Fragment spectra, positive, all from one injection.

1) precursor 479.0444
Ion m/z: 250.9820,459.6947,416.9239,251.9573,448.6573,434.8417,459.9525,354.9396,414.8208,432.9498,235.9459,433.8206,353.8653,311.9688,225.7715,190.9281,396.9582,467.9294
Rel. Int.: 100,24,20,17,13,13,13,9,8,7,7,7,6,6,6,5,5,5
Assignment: Likely inorganic or metal-containing ion. RT = 166 s

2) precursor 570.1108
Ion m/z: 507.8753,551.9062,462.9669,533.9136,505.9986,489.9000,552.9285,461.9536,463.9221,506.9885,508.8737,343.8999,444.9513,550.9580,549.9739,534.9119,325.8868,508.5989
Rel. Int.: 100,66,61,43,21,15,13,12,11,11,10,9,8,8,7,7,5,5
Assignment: Likely inorganic or metal-containing ion. RT = 187 s

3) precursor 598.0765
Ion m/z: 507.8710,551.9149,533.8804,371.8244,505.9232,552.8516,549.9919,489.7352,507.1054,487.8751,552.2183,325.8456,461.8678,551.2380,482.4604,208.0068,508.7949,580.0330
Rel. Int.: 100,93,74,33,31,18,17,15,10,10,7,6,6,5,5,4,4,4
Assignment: Likely inorganic or metal-containing ion. RT = 204 s

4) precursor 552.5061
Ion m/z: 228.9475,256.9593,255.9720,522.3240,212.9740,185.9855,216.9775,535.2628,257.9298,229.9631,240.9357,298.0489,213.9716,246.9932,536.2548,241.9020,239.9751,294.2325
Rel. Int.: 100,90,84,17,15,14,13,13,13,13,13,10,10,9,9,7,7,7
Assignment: Likely inorganic or metal-containing ion. RT = 953 s

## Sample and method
Species: Fungi
Mass spectrometer: amaZon X
Study design: Crude extracts of many fungal strains isolated from plant root endosphere were profiled by UPLC-ESI-MS/MS for chemotaxonomy. Each run is a different strain in pure culture.
Preparation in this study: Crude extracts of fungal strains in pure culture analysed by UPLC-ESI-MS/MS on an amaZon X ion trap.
Sample: setting: root endosphere isolate; method: UPLC-ESI-MS/MS, amaZon X; material: crude extract of pure fungal culture
Project: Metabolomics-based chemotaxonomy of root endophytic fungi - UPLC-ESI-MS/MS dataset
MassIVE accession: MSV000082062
